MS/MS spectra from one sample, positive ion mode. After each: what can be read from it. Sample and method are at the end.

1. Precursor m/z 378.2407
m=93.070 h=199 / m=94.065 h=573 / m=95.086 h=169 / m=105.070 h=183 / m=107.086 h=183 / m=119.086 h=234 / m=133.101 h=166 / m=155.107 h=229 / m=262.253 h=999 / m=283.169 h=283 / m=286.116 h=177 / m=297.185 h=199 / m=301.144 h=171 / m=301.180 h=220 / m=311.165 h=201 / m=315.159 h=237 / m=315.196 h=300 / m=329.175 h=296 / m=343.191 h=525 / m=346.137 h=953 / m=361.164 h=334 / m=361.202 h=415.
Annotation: Ion formula C18H37NO5P+; adduct and structure open. A better scan would help confirm this. RT 9.2 min.

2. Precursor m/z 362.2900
m=81.070 h=244 (C6H9+) / m=85.101 h=620 (C6H13+) / m=93.070 h=216 (C7H9+) / m=95.086 h=365 (C7H11+) / m=107.086 h=237 (C8H11+) / m=109.101 h=191 (C8H13+) / m=113.096 h=706 (C7H13O+) / m=121.101 h=372 (C9H13+) / m=125.096 h=218 (C8H13O+) / m=131.086 h=180 (C10H11+) / m=139.112 h=277 (C9H15O+) / m=147.117 h=200 (C11H15+) / m=149.096 h=297 (C10H13O+) / m=165.128 h=249 (C11H17O+) / m=185.117 h=237 (C10H17O3+) / m=277.217 h=995 (C18H29O2+ loss of CH11NO3) / m=295.227 h=452 (C18H31O3+ loss of CH9NO2) / m=309.243 h=999 (C19H33O3+ loss of 2 H2O + NH3) / m=327.196 h=252 / m=327.253 h=482 (C19H35O4+ loss of H2O + NH3) / m=345.169 h=215 / m=345.207 h=336.
Annotation: A weak lead: FA 18:1;O3 methyl ester, C19H36O5, [M+NH4]+. Estimated probability 0.54. RT 9.5 min.

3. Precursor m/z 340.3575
m=81.070 h=77 (C6H9+) / m=91.054 h=470 / m=95.086 h=86 (C7H11+) / m=99.081 h=107 (C6H11O+) / m=109.101 h=30 (C8H13+) / m=137.027 h=28 / m=149.060 h=43 / m=155.037 h=31 / m=155.143 h=655 (C10H19O+) / m=186.222 h=56 (C12H28N+) / m=212.237 h=35 (C14H30N+) / m=231.138 h=29 / m=245.154 h=29 / m=248.195 h=150 / m=249.148 h=29 / m=277.181 h=42 / m=291.159 h=45 / m=305.176 h=38 / m=305.212 h=32 / m=323.121 h=66 / m=323.186 h=32 / m=340.358 h=999 (C22H46NO+ (precursor)).
Annotation: Ion formula C22H46NO+; adduct and structure open. A better scan would help confirm this. Estimated probability 0.97. RT 9.7 min.

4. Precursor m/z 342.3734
m=81.070 h=19 (C6H9+) / m=83.086 h=112 (C6H11+) / m=95.085 h=22 (C7H11+) / m=97.101 h=55 (C7H13+) / m=107.086 h=22 / m=119.086 h=21 / m=121.101 h=23 / m=149.096 h=23 / m=155.143 h=28 (C10H19O+) / m=156.147 h=30 / m=159.117 h=17 / m=186.222 h=266 (C12H28N+) / m=191.107 h=17 / m=215.144 h=18 / m=223.096 h=19 / m=233.117 h=17 / m=265.180 h=30 / m=275.164 h=22 / m=279.197 h=32 / m=283.318 h=19 / m=293.175 h=25 / m=342.373 h=999 (C22H48NO+ (precursor)).
Annotation: Tentative composition C22H48NO+. Estimated probability 0.57. RT 9.7 min.

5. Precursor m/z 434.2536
m=81.070 h=673 (C6H9+) / m=85.065 h=420 (C5H9O+) / m=95.086 h=503 (C7H11+) / m=105.070 h=425 (C8H9+) / m=107.086 h=629 (C8H11+) / m=109.065 h=866 (C7H9O+) / m=119.086 h=489 (C9H11+) / m=121.101 h=389 (C9H13+) / m=123.081 h=430 (C8H11O+) / m=126.091 h=460 / m=133.101 h=511 (C10H13+) / m=143.086 h=461 (C11H11+) / m=157.101 h=427 (C12H13+) / m=159.081 h=392 (C11H11O+) / m=161.096 h=548 (C11H13O+) / m=339.195 h=567 (C22H27O3+ loss of C2H9NO3) / m=353.212 h=679 (C23H29O3+ loss of CH7NO3) / m=371.222 h=517 (C23H31O4+ loss of CH5NO2) / m=381.206 h=445 (C24H29O4+ loss of 2 H2O + NH3) / m=385.205 h=491 / m=399.217 h=999 (C24H31O5+ loss of H2O + NH3) / m=417.233 h=864.
Annotation: Tentative composition C24H36NO6+. Estimated probability 0.86. RT 9.3 min.

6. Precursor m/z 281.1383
m=88.022 h=122 / m=116.053 h=294 / m=148.025 h=77 / m=163.039 h=999 (C9H7O3+) / m=249.149 h=42.
Annotation: Ion C15H21O5+, likely [M+H]+ of C15H20O5; structure open. Estimated probability 0.87. RT 9.7 min.

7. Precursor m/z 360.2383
m=191.107 h=55 (C12H15O2+) / m=205.159 h=40 / m=223.133 h=118 / m=265.180 h=59 (C16H25O3+ loss of C2H9NO3) / m=279.196 h=999 (C17H27O3+ loss of CH7NO3) / m=325.206 h=109 / m=343.191 h=55.
Annotation: Ion C18H34NO6+, likely [M+NH4]+ of C18H30O6; structure open. Estimated probability 0.89. RT 9.7 min.

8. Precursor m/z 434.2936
m=81.070 h=152 (C6H9+) / m=83.086 h=108 (C6H11+) / m=93.070 h=58 (C7H9+) / m=95.086 h=162 (C7H11+) / m=97.101 h=73 (C7H13+) / m=107.086 h=96 (C8H11+) / m=109.101 h=155 (C8H13+) / m=119.086 h=51 (C9H11+) / m=121.101 h=77 (C9H13+) / m=123.117 h=144 (C9H15+) / m=126.022 h=999 (C2H8NO3S+) / m=133.101 h=55 (C10H13+) / m=135.117 h=62 (C10H15+) / m=137.133 h=51 (C10H17+) / m=147.117 h=53 (C11H15+) / m=149.133 h=50 (C11H17+) / m=273.258 h=52 (C20H33+) / m=278.142 h=53 (C12H24NO4S+) / m=291.268 h=94 (C20H35O+) / m=399.216 h=60 / m=416.283 h=378 (C22H42NO4S+ loss of H2O) / m=417.230 h=57.
Annotation: A weak lead: FA 20:1;O amide of taurine, C22H43NO5S, [M+H]+. Estimated probability 0.77. RT 9.6 min.

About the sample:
Source given for the study: Ocean Environmental Samples
Instrument: Q Exactive
Sample: method: Q Exactive LC-MS
Project: 220420 PlumesBlooms EnvMetabOrbi
Keywords: Ocean
